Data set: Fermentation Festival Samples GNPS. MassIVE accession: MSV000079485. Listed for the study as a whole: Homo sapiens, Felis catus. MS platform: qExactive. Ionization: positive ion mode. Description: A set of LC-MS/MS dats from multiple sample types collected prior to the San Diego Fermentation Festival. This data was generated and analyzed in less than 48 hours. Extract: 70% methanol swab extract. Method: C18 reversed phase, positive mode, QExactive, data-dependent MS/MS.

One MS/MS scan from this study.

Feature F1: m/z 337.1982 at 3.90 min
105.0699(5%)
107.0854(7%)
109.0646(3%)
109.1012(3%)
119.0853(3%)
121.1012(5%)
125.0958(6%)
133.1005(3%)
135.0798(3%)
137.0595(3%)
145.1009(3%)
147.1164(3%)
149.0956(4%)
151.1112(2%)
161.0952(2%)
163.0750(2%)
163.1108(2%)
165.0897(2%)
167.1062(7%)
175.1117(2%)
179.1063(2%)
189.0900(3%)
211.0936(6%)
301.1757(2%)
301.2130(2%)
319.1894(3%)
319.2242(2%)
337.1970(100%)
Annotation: By mass alone: 125.0958 C8H13O+, 107.0854 C8H11+, 105.0699 C8H9+. No formula scored well. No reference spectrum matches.
